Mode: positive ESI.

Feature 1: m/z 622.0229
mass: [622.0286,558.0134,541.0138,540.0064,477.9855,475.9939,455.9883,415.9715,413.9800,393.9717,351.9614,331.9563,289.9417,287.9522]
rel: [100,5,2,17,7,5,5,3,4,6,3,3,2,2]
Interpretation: Likely inorganic or metal-containing ion. This scan alone may not settle the call. Retention 1.1 min.

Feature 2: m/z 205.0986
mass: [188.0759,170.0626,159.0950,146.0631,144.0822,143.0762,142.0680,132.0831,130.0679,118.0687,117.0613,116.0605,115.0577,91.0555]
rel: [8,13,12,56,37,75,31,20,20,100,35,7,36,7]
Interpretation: Best ion formula, uncertain: C11H13N2O2+. This scan alone may not settle the call. Much of the strong signal is not assigned to this ion. Retention 1.1 min.

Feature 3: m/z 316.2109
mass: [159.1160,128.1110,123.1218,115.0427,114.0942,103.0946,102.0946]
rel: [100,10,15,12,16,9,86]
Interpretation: Best ion formula, uncertain: C16H30NO5+. This spectrum alone may not be enough to confirm it. Retention 2.1 min.

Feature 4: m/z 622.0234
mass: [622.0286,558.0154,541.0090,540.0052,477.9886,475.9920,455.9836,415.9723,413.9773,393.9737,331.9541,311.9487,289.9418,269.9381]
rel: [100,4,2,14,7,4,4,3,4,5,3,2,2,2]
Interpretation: Likely inorganic or metal-containing ion. This scan alone may not settle the call. Retention 2.3 min.

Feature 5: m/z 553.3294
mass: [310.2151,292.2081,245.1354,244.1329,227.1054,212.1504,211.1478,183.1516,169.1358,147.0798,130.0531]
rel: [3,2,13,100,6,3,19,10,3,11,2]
ion: [null,null,null,null,null,null,null,"C10H19N2O+",null,null,null]
Interpretation: Ion C26H45N6O7+, likely [M+H]+ of C26H44N6O7; structure open. This scan alone may not settle the call. Retention 2.5 min.
Candidates for C26H44N6O7 [M+H]+, with the chance of each: CC(C)CC(N)C(=O)N1CCCC1C(=O)NC(C(=O)N1CCCC1C(=O)NC(CCC(N)=O)C(=O)O)C(C)C, p=38%; CCC(C)C(N)C(=O)N1CCCC1C(=O)NC(C(=O)N1CCCC1C(=O)NC(CCC(N)=O)C(=O)O)C(C)C (in silico), p=5%; none of these, p=57%

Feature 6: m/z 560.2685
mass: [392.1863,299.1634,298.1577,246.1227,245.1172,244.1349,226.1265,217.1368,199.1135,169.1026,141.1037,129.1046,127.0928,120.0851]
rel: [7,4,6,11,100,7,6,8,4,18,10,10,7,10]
ion: [null,null,null,null,null,"C15H18NO2+","C15H16NO+","C13H17N2O+","C14H15O+","C13H13+","C7H13N2O+","C6H13N2O+",null,null]
Interpretation: [M+H]+ of C27H37N5O8; a weak lead is CC(N)C(=O)N1CCCC1C(=O)NC(Cc1ccccc1)C(=O)N1CCCC1C(=O)NC(CCC(=O)O)C(=O)O or something close to it. This scan alone may not settle the call. Retention 2.7 min.
Candidates for C27H37N5O8 [M+H]+, with the chance of each: CC(N)C(=O)N1CCCC1C(=O)NC(Cc1ccccc1)C(=O)N1CCCC1C(=O)NC(CCC(=O)O)C(=O)O, p=68%; none of these, p=32%

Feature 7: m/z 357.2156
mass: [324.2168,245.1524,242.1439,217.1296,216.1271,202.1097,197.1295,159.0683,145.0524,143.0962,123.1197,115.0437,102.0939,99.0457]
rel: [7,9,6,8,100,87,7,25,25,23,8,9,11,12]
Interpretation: Probably not a sample metabolite as such: magnesium adduct ion, MgC17H34N2O2Cl+. Retention 3.4 min.

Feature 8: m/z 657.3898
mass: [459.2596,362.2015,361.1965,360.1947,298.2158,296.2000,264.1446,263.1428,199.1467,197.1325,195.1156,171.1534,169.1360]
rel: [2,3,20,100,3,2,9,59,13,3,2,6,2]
ion: [null,null,null,null,null,null,null,null,"C10H19N2O2+",null,null,null,null]
Interpretation: Likely CC(C)C(N)C(=O)NC(C(=O)NC(C(=O)N1CCCC1C(=O)N1CCCC1C(=O)NC(Cc1ccccc1)C(=O)O)C(C)C)C(C)C or a close isomer (C34H52N6O7, [M+H]+). Class: Polypeptides. Retention 3.6 min.
Candidates for C34H52N6O7 [M+H]+, with the chance of each: CC(C)C(N)C(=O)NC(C(=O)NC(C(=O)N1CCCC1C(=O)N1CCCC1C(=O)NC(Cc1ccccc1)C(=O)O)C(C)C)C(C)C, p=72%; none of these, p=28%

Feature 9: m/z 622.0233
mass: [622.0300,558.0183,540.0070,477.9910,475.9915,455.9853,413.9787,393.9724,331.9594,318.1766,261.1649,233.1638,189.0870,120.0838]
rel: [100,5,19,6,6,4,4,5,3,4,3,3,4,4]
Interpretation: Likely inorganic or metal-containing ion. This scan alone may not settle the call. Retention 3.7 min.

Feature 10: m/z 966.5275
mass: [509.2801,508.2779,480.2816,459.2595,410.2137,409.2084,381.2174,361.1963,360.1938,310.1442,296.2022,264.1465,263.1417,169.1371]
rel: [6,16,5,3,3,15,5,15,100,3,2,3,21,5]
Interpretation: Best ion formula, uncertain: C48H72N9O12+. This scan alone may not settle the call. Retention 4.2 min.

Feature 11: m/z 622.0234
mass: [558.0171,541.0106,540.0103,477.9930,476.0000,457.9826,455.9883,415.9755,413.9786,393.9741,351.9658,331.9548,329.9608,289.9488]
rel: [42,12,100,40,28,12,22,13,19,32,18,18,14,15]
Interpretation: Likely inorganic or metal-containing ion. This scan alone may not settle the call. Retention 4.4 min.

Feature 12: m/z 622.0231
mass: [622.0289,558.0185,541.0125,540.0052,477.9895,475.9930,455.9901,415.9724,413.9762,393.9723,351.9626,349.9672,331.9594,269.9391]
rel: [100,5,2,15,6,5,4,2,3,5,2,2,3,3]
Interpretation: Likely inorganic or metal-containing ion. This scan alone may not settle the call. Retention 4.9 min.

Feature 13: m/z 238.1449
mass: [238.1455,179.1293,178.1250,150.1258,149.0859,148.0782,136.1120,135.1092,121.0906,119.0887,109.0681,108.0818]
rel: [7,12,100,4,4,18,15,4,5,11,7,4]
ion: ["C13H20NO3+ (precursor)",null,"C11H16NO+ (loss of C2H4O2)",null,null,"C9H10NO+ (loss of C4H10O2)","C9H14N+ (loss of C4H6O3)",null,null,null,null,"C7H10N+ (loss of C6H10O3)"]
Interpretation: Ion C13H20NO3+, likely [M+H]+ of C13H19NO3; structure open. Retention 5.0 min.

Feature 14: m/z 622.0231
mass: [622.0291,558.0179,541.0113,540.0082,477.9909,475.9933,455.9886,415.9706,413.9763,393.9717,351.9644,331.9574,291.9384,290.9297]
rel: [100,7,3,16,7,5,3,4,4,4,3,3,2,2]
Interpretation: Likely inorganic or metal-containing ion. This scan alone may not settle the call. Retention 5.6 min.

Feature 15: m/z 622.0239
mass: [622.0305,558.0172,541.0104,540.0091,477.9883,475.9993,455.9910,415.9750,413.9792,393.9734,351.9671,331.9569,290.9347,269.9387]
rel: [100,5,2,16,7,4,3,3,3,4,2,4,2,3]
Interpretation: Likely inorganic or metal-containing ion. This scan alone may not settle the call. Retention 6.8 min.

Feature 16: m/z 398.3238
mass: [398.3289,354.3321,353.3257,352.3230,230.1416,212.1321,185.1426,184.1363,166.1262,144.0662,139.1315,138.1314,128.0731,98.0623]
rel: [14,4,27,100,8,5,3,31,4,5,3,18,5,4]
ion: ["C23H44NO4+ (precursor)",null,null,"C22H42NO2+ (loss of CH2O2)","C11H20NO4+ (loss of C12H24)",null,null,"C10H18NO2+",null,"C6H10NO3+",null,null,"C6H10NO2+",null]
Interpretation: Best ion formula, uncertain: C23H44NO4+. Retention 7.3 min.

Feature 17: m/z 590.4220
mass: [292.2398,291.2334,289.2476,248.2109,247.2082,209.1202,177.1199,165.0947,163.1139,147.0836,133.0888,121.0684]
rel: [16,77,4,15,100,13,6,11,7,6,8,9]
ion: [null,"C19H31O2+",null,null,"C17H27O+","C12H17O3+",null,null,"C11H15O+",null,null,null]
Interpretation: [M+NH4]+ of C31H56O9; best candidate, uncertain: CCCCCCCCCc1ccc(OCCOCCOCCOCCOCCOCCOCCOCCO)cc1. Retention 7.6 min.
Candidates for C31H56O9 [M+NH4]+, with the chance of each: CCCCCCCCCc1ccc(OCCOCCOCCOCCOCCOCCOCCOCCO)cc1, p=64%; CCCCC(CCCC)c1ccc(OCCOCCOCCOCCOCCOCCOCCOCCO)cc1, p=3%; none of these, p=33%

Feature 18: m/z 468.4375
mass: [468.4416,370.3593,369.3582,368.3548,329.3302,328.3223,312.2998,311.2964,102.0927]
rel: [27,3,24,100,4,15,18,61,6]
ion: ["C29H58NO3+ (precursor)",null,null,"C23H46NO2+ (loss of C6H12O)",null,"C20H42NO2+ (loss of C9H16O)",null,"C20H39O2+ (loss of C9H19NO)","C5H12NO+"]
Interpretation: Likely CCCCCCCCCCCCCCCCCC(=O)OCCN1C(C)(C)CC(O)CC1(C)C or a close isomer (C29H57NO3, [M+H]+). Retention 8.7 min.
Candidates for C29H57NO3 [M+H]+, with the chance of each: CCCCCCCCCCCCCCCCCC(=O)OCCN1C(C)(C)CC(O)CC1(C)C, p=76%; none of these, p=24%

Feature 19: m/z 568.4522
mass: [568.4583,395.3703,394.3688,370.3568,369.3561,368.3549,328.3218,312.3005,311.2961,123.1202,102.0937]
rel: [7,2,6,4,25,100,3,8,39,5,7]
ion: ["C33H62NO6+ (precursor)",null,"C25H48NO2+ (loss of C8H14O4)",null,null,"C23H46NO2+",null,null,"C20H39O2+",null,"C5H12NO+"]
Interpretation: Ion C33H62NO6+, likely [M+H]+ of C33H61NO6; structure open. Retention 8.8 min.
Candidates for C33H61NO6 [M+H]+, with the chance of each: CCCCCCCCCCCCCCCCCC(=O)OCCN1C(C)(C)CC(OC(=O)CCC(=O)O)CC1(C)C (in silico), p=21%; none of these, p=79%

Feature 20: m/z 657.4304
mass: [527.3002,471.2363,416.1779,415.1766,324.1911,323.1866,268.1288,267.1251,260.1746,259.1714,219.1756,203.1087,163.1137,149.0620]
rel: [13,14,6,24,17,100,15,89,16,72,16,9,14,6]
ion: ["C31H43O7+ (loss of C8H18O)","C27H35O7+ (loss of C12H26O)",null,"C23H27O7+",null,"C18H27O5+",null,"C14H19O5+",null,"C17H23O2+","C15H23O+","C13H15O2+","C11H15O+","C9H9O2+"]
Interpretation: Likely CC(C)(C)c1cc(CCC(=O)OCC(CO)(CO)COC(=O)CCc2cc(C(C)(C)C)c(O)c(C(C)(C)C)c2)cc(C(C)(C)C)c1O (C39H60O8, [M+H]+). Retention 9.0 min.
Candidates for C39H60O8 [M+H]+, with the chance of each: CC(C)(C)c1cc(CCC(=O)OCC(CO)(CO)COC(=O)CCc2cc(C(C)(C)C)c(O)c(C(C)(C)C)c2)cc(C(C)(C)C)c1O, p=74%; none of these, p=26%

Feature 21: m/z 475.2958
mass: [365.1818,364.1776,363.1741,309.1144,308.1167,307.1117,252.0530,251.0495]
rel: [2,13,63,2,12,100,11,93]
ion: [null,null,"C20H28O4P+ (loss of C8H16)",null,null,"C16H20O4P+ (loss of C12H24)",null,null]
Interpretation: [M+H]+ of C28H43O4P; best candidate, uncertain: bis(2,4-ditert-butylphenyl) hydrogen phosphate, CC(C)(C)c1ccc(OP(=O)(O)Oc2ccc(C(C)(C)C)cc2C(C)(C)C)c(C(C)(C)C)c1. Retention 9.1 min.
Candidates for C28H43O4P [M+H]+, with the chance of each: bis(2,4-ditert-butylphenyl) hydrogen phosphate, CC(C)(C)c1ccc(OP(=O)(O)Oc2ccc(C(C)(C)C)cc2C(C)(C)C)c(C(C)(C)C)c1, p=57%; none of these, p=43%

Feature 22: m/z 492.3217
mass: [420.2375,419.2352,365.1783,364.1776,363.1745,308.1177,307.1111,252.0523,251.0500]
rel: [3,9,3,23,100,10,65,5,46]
ion: [null,"C24H36O4P+ (loss of C4H11N)",null,null,"C20H28O4P+ (loss of C8H19N)",null,"C16H20O4P+ (loss of C12H27N)",null,null]
Interpretation: [M+NH4]+ of C28H43O4P; best candidate, uncertain: bis(2,4-ditert-butylphenyl) hydrogen phosphate, CC(C)(C)c1ccc(OP(=O)(O)Oc2ccc(C(C)(C)C)cc2C(C)(C)C)c(C(C)(C)C)c1. Class: Organic phosphoric acids and derivatives. Retention 9.2 min.
Candidates for C28H43O4P [M+NH4]+, with the chance of each: bis(2,4-ditert-butylphenyl) hydrogen phosphate, CC(C)(C)c1ccc(OP(=O)(O)Oc2ccc(C(C)(C)C)cc2C(C)(C)C)c(C(C)(C)C)c1, p=63%; bis(2,6-ditert-butylphenyl) hydrogen phosphate, CC(C)(C)c1cccc(C(C)(C)C)c1OP(=O)(O)Oc1c(C(C)(C)C)cccc1C(C)(C)C, p=4%; bis(3,5-ditert-butylphenyl) hydrogen phosphate, CC(C)(C)c1cc(OP(=O)(O)Oc2cc(C(C)(C)C)cc(C(C)(C)C)c2)cc(C(C)(C)C)c1, p=3%; none of these, p=30%

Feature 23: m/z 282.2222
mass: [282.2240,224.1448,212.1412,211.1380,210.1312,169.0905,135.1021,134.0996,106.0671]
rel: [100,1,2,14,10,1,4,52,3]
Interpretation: The ion is C20H28N+. Retention 9.3 min.

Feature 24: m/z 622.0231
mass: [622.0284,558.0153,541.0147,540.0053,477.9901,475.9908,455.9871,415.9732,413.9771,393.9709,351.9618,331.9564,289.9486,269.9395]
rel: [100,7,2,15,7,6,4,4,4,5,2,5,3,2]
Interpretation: Likely inorganic or metal-containing ion. This scan alone may not settle the call. Retention 9.5 min.

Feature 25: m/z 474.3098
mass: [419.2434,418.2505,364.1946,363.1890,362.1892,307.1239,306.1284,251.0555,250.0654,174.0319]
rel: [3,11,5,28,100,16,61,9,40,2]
ion: [null,"C24H37NO3P+ (loss of C4H8)",null,null,"C20H29NO3P+ (loss of C8H16)",null,"C16H21NO3P+ (loss of C12H24)",null,null,null]
Interpretation: Best ion formula, uncertain: C28H45NO3P+. This scan alone may not settle the call. Retention 9.6 min.
Candidates for C28H44NO3P [M+H]+, with the chance of each: CC(C)(C)c1ccc(OP(N)(=O)Oc2ccc(C(C)(C)C)cc2C(C)(C)C)c(C(C)(C)C)c1 (in silico), p=10%; none of these, p=90%

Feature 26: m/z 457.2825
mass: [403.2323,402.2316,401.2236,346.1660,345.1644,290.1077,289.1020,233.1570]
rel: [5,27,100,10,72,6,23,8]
ion: [null,null,"C24H34O3P+ (loss of C4H8)",null,"C20H26O3P+ (loss of C8H16)",null,"C16H18O3P+ (loss of C12H24)",null]
Interpretation: Best ion formula, uncertain: C28H42O3P+. Retention 9.9 min.
Candidates for C28H41O3P [M+H]+, with the chance of each: CC(C)(C)c1cc(C(C)(C)C)c2op(O)oc3c(C(C)(C)C)cc(C(C)(C)C)cc3c2c1, p=27%; none of these, p=73%

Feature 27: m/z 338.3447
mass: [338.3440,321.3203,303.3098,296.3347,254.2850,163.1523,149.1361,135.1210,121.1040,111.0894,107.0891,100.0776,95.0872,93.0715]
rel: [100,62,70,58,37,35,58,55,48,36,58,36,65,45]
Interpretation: Best ion formula, uncertain: C22H44NO+. Much of the strong signal is not assigned to this ion. Retention 10.7 min.

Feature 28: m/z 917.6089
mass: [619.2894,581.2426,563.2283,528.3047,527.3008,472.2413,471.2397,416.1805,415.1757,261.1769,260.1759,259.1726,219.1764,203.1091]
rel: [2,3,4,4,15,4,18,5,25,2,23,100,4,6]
ion: [null,null,"C32H35O9+",null,"C31H43O7+",null,null,null,null,null,null,"C17H23O2+",null,"C13H15O2+"]
Interpretation: Likely CC(C)(C)c1cc(CCC(=O)OCC(CO)(COC(=O)CCc2cc(C(C)(C)C)c(O)c(C(C)(C)C)c2)COC(=O)CCc2cc(C(C)(C)C)c(O)c(C(C)(C)C)c2)cc(C(C)(C)C)c1O (C56H84O10, [M+H]+). Retention 10.9 min.
Candidates for C56H84O10 [M+H]+, with the chance of each: CC(C)(C)c1cc(CCC(=O)OCC(CO)(COC(=O)CCc2cc(C(C)(C)C)c(O)c(C(C)(C)C)c2)COC(=O)CCc2cc(C(C)(C)C)c(O)c(C(C)(C)C)c2)cc(C(C)(C)C)c1O, p=72%; none of these, p=28%

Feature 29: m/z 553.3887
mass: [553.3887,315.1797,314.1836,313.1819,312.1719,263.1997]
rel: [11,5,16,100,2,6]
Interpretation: Ion C30H58NaO5S+, likely [M+Na]+ of C30H58O5S; structure open. Retention 11.4 min.
Candidates for C30H58O5S [M+Na]+, with the chance of each: Didodecyl 3,3'-sulphinylbispropionate, CCCCCCCCCCCCOC(=O)CC[S+]([O-])CCC(=O)OCCCCCCCCCCCC, p=37%; none of these, p=63%

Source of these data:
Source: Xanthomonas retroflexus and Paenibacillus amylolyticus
Acquired on: microTOF LC
Sample metadata: medium: 50% tryptic soy agar; treatment: co-culture interaction zone; extract: pooled methanol, butanol and ethyl acetate; time: 24 h
Study: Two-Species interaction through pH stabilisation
